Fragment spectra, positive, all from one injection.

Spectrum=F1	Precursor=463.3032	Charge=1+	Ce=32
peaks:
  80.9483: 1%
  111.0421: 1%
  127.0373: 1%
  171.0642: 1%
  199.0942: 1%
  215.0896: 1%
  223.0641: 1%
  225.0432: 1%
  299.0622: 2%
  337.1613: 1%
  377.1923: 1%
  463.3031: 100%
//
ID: Likely formula C25H44O6 ([M+Na]+, ion C25H44NaO6+). RT = 15.5 min

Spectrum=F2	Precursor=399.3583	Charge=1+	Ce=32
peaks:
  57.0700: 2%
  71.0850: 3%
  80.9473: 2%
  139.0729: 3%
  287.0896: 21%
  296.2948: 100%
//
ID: Tentatively pendecamaine, CCCCCCCCCCCCCCCC(=O)NCCC[N+](C)(C)CC(=O)[O-] or a related isomer (C23H46N2O3, [M+H]+). Class: Carboxylic acids and derivatives. Estimated probability 0.70. RT = 15.5 min.
Peaks: 296.2948 C19H38NO+
Structure candidates for C23H46N2O3 [M+H]+, most likely first: pendecamaine, CCCCCCCCCCCCCCCC(=O)NCCC[N+](C)(C)CC(=O)[O-], p=0.70; other, p=0.30

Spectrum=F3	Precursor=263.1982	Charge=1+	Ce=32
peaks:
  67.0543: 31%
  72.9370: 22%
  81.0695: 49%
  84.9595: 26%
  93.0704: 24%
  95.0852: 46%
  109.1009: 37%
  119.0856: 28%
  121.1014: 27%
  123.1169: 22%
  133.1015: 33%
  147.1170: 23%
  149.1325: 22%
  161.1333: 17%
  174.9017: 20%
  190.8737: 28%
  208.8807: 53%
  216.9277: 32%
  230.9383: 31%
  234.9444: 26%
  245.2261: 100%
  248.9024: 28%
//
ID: Ion formula probably C13H23N6+. The call may need more than this one scan. The spectrum may be mixed. RT = 15.5 min

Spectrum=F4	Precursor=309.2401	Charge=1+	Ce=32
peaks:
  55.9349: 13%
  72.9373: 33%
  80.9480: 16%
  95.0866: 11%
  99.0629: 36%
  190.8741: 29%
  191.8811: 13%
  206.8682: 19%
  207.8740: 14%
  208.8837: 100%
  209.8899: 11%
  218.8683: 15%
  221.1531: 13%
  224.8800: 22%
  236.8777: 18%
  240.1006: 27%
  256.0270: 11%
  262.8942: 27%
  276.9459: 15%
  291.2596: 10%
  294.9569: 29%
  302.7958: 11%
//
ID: No formula scored well. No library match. The spectrum may be mixed. RT = 15.5 min

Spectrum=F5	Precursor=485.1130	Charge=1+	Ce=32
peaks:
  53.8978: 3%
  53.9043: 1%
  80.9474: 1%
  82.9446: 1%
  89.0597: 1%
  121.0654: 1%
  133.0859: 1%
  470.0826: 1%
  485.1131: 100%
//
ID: Low-mass fragments fit 133.0859 C6H13O3+, 121.0654 C8H9O+, 89.0597 C4H9O2+. Possible markers: 133.0859 (polyethylene glycol unit), 89.0597 (polyethylene glycol unit). No formula scored well. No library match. RT = 15.5 min

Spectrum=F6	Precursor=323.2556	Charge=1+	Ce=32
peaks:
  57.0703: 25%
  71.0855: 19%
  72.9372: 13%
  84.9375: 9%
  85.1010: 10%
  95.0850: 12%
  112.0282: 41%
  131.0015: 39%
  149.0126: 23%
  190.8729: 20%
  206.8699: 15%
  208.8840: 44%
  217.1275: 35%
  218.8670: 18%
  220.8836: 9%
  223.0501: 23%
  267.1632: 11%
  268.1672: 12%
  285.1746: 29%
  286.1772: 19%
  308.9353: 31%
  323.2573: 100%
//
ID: Low-mass fragments fit 95.0850 C7H11+, 85.1010 C6H13+, 71.0855 C5H11+, 57.0703 C4H9+. No formula scored well. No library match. The spectrum may be mixed. RT = 15.5 min

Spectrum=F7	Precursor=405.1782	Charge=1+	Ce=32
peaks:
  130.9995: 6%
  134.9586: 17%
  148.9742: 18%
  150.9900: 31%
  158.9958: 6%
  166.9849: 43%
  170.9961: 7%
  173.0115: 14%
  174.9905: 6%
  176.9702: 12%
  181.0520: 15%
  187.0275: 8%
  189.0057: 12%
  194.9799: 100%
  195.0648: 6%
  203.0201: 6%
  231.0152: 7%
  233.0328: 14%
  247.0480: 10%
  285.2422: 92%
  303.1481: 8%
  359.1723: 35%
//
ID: Precursor loses CH2O2 to 359.1723. No formula scored well. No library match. RT = 15.5 min

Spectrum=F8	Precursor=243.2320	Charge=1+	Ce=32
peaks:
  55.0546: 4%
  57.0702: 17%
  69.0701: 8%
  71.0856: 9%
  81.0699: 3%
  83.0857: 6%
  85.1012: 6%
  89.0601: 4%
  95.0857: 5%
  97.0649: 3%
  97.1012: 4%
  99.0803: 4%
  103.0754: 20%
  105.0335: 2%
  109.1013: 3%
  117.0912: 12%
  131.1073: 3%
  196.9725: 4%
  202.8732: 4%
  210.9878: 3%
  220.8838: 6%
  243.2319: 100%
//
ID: Likely formula C15H30O2 ([M+H]+, ion C15H31O2+). Class: Fatty Acyls. Estimated probability 0.95. RT = 15.5 min.
Peaks: 55.0546 C4H7+; 57.0702 C4H9+; 69.0701 C5H9+; 71.0856 C5H11+; 81.0699 C6H9+; 83.0857 C6H11+; 85.1012 C6H13+; 95.0857 C7H11+; 97.0649 C6H9O+; 97.1012 C7H13+; 99.0803 C6H11O+; 103.0754 C5H11O2+; 109.1013 C8H13+; 117.0912 C6H13O2+; 131.1073 C7H15O2+; 243.2319 precursor
Structure candidates for C15H30O2 [M+H]+, most likely first: Pentadecanoic acid, CCCCCCCCCCCCCCC(=O)O, p=0.12; Methyl tetradecanoate, CCCCCCCCCCCCCC(=O)OC, p=0.04; other, p=0.84

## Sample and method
Source: Homo sapiens
MS platform: Thermo Q Exactive HF-X Orbitrap
Preparation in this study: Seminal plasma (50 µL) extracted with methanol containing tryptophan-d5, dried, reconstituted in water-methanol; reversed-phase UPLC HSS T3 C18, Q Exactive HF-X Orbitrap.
Clinical group: low semen quality
Birth outcome: Not-live birth
Material: seminal plasma
Run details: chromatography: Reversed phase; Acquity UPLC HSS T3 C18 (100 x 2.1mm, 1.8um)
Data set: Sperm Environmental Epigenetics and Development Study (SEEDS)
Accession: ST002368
